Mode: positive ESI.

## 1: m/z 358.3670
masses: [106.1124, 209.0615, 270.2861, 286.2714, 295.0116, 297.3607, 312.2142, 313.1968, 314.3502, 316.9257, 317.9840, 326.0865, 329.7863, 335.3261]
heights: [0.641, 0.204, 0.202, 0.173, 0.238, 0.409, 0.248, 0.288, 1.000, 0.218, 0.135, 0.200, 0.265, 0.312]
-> Ion formula probably C22H48NO2+. This scan alone may not settle the call. Some main peaks are unassigned, so the spectrum may be mixed. Eluted at 37.0 min. Energy setting: 35.

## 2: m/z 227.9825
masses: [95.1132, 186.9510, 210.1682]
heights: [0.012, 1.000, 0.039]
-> Likely inorganic or metal-containing ion. This scan alone may not settle the call. Confidence 0.78. Eluted at 35.7 min. Energy setting: 35.

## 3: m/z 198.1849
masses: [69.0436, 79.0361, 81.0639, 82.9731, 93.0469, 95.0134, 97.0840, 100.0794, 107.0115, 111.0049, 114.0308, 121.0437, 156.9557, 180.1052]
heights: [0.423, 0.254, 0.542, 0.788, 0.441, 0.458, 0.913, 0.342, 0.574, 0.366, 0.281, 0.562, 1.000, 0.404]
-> Ion formula probably C12H24NO+. Some main peaks are unassigned, so the spectrum may be mixed. Eluted at 36.0 min. Energy setting: 35.

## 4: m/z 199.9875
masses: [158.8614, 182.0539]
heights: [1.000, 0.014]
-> Likely inorganic or metal-containing ion. This scan alone may not settle the call. Confidence 0.78. Eluted at 35.9 min. Energy setting: 35.

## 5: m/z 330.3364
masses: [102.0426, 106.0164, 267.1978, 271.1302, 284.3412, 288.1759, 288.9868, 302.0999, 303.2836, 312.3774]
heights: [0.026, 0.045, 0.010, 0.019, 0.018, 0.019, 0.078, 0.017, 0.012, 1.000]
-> Ion formula probably C20H44NO2+. Some main peaks are unassigned, so the spectrum may be mixed. Eluted at 37.7 min. Energy setting: 35.

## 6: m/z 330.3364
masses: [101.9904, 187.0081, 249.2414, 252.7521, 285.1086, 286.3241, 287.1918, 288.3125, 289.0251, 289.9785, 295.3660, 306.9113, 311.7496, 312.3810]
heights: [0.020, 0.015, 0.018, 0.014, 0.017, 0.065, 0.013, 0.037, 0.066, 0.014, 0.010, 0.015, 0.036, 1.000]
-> Ion formula probably C20H44NO2+. Some main peaks are unassigned, so the spectrum may be mixed. Eluted at 38.1 min. Energy setting: 35.

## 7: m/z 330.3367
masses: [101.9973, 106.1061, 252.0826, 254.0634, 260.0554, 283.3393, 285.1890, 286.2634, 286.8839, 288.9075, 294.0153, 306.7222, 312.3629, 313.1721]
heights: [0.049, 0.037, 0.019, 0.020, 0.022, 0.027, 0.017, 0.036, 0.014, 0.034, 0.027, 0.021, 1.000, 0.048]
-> Ion formula probably C20H44NO2+. This scan alone may not settle the call. Some main peaks are unassigned, so the spectrum may be mixed. Eluted at 36.2 min. Energy setting: 35.

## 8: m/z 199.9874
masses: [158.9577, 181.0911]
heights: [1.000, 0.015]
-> Likely inorganic or metal-containing ion. This scan alone may not settle the call. Confidence 0.78. The spectrum may be mixed. Eluted at 35.9 min. Energy setting: 35.

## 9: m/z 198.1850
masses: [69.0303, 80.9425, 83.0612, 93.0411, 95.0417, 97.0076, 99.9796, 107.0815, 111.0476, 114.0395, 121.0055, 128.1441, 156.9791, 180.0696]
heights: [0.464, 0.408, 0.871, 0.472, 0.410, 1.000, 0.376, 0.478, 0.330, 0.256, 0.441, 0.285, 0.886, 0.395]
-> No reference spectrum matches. No confident formula. Small ions: 128.1441 C8H18N+. Eluted at 36.4 min. Energy setting: 35.

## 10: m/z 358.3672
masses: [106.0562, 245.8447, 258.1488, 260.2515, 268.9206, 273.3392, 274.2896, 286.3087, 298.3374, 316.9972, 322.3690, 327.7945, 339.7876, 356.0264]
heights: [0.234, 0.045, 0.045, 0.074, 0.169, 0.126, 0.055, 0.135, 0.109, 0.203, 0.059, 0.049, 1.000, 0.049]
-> Ion formula probably C22H48NO2+. This scan alone may not settle the call. Some main peaks are unassigned, so the spectrum may be mixed. Eluted at 36.1 min. Energy setting: 35.

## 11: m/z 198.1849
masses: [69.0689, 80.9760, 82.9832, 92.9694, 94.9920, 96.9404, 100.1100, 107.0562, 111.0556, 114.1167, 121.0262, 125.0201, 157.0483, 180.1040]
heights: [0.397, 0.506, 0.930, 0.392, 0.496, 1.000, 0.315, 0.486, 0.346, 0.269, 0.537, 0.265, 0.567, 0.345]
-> Ion formula probably C12H24NO+. Some main peaks are unassigned, so the spectrum may be mixed. Eluted at 38.1 min. Energy setting: 35.

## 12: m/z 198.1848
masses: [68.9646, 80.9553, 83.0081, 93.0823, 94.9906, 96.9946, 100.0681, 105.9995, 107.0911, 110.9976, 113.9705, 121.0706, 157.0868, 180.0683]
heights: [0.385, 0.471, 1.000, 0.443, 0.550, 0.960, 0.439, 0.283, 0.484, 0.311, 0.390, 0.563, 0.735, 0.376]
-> Ion formula probably C12H24NO+. Some main peaks are unassigned, so the spectrum may be mixed. Eluted at 36.8 min. Energy setting: 35.

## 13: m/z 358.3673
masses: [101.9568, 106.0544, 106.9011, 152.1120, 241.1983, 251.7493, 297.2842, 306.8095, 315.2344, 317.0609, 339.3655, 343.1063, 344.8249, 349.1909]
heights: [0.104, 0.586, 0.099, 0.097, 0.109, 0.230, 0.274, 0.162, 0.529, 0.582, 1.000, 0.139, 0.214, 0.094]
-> Ion formula C22H48NO2+; adduct and structure open. This scan alone may not settle the call. Some main peaks are unassigned, so the spectrum may be mixed. Eluted at 37.3 min. Energy setting: 35.

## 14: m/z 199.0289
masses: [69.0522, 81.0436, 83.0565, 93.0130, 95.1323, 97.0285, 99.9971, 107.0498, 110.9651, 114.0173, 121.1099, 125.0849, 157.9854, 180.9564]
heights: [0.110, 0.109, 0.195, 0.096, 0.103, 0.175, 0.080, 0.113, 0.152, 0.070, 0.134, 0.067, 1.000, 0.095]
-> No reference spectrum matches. No confident formula. Small ions: 107.0498 C7H7O+. The spectrum may be mixed. Eluted at 37.0 min. Energy setting: 35.

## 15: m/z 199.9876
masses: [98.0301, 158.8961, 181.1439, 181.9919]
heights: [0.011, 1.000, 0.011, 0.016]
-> Likely inorganic or metal-containing ion. Confidence 0.65. Eluted at 37.7 min. Energy setting: 35.

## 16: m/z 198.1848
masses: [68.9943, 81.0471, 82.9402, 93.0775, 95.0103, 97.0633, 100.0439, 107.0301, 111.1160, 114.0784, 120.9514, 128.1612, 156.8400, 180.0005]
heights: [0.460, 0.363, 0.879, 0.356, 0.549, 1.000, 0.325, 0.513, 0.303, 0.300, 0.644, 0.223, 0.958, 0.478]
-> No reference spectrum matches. No confident formula. The spectrum may be mixed. Eluted at 38.4 min. Energy setting: 35.

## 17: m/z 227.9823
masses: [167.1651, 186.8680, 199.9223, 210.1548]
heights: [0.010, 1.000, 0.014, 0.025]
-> Likely inorganic or metal-containing ion. Confidence 0.65. Eluted at 36.6 min. Energy setting: 35.

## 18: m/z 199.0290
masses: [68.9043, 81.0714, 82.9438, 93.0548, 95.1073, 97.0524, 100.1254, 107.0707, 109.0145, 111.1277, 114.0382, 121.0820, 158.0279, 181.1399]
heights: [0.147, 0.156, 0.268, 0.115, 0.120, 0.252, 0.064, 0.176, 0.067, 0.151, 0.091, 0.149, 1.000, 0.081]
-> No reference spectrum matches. No confident formula. Small ions: 107.0707 C4H11O3+, 93.0548 C3H9O3+. Eluted at 36.1 min. Energy setting: 35.

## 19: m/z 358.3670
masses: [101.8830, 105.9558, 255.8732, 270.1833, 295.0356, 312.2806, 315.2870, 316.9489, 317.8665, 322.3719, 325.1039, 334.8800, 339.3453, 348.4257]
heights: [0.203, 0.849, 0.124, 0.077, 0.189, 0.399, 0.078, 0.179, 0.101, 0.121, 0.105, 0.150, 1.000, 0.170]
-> Ion formula probably C22H48NO2+. This scan alone may not settle the call. Some main peaks are unassigned, so the spectrum may be mixed. Eluted at 36.1 min. Energy setting: 35.

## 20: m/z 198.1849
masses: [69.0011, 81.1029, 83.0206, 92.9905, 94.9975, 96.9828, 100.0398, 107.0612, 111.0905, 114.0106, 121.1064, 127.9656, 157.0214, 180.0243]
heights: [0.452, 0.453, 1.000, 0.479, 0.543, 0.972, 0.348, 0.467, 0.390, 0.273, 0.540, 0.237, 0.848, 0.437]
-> Ion formula probably C12H24NO+. Some main peaks are unassigned, so the spectrum may be mixed. Eluted at 37.7 min. Energy setting: 35.

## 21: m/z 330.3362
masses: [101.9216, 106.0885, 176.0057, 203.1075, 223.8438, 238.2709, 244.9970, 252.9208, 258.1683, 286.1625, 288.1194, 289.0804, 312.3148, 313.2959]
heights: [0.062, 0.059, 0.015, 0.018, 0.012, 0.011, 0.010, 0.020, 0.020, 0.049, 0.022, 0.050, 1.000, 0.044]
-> Ion formula probably C20H44NO2+. Some main peaks are unassigned, so the spectrum may be mixed. Eluted at 36.3 min. Energy setting: 35.

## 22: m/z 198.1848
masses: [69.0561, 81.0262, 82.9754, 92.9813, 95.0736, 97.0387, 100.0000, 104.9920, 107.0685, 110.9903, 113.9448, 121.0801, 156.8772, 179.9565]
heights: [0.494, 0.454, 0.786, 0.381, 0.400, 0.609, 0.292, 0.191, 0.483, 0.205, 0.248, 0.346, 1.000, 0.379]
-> Ion formula probably C12H24NO+. Some main peaks are unassigned, so the spectrum may be mixed. Eluted at 37.2 min. Energy setting: 35.

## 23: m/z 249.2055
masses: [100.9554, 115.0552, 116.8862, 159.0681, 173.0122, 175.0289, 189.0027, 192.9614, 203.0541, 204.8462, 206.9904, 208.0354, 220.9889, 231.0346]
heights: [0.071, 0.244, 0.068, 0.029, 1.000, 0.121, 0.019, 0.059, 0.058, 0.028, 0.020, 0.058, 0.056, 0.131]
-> Likely inorganic or metal-containing ion. This scan alone may not settle the call. Confidence 0.78. Eluted at 36.7 min. Energy setting: 35.

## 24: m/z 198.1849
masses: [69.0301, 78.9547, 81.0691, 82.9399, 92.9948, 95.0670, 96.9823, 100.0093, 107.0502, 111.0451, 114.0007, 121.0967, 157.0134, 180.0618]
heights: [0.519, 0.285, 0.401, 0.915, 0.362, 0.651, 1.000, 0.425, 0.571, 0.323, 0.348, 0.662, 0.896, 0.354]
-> Ion formula probably C12H24NO+. Some main peaks are unassigned, so the spectrum may be mixed. Eluted at 37.6 min. Energy setting: 35.

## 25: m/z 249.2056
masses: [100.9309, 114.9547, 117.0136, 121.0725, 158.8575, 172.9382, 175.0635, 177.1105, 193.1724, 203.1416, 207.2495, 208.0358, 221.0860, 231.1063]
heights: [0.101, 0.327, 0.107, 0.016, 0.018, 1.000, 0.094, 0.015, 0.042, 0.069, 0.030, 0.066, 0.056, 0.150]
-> Likely inorganic or metal-containing ion. This scan alone may not settle the call. Confidence 0.78. Eluted at 36.7 min. Energy setting: 35.

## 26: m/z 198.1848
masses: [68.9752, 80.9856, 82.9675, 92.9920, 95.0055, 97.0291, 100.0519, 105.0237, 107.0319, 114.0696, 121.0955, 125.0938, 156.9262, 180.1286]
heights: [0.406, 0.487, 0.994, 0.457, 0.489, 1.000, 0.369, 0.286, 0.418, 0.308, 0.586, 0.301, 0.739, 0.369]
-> Ion formula probably C12H24NO+. Some main peaks are unassigned, so the spectrum may be mixed. Eluted at 36.0 min. Energy setting: 35.

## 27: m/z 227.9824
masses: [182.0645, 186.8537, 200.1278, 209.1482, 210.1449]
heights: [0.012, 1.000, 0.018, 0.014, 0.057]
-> Likely inorganic or metal-containing ion. This scan alone may not settle the call. Confidence 0.78. Eluted at 35.8 min. Energy setting: 35.

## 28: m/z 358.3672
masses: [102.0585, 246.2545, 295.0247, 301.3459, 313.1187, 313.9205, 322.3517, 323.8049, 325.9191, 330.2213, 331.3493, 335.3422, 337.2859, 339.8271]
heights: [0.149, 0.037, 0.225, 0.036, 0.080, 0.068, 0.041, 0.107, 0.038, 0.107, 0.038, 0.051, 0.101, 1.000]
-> Ion formula probably C22H48NO2+. Some main peaks are unassigned, so the spectrum may be mixed. Eluted at 37.7 min. Energy setting: 35.

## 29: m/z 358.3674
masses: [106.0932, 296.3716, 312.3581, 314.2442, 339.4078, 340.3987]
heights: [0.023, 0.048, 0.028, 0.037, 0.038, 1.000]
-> Ion formula probably C22H48NO2+. Some main peaks are unassigned, so the spectrum may be mixed. Eluted at 36.9 min. Energy setting: 35.

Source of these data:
Instrument: LTQ-FT (Thermo Fisher Scientific)
Run details: a blank or control run
Study: LC-MS analysis of parsley
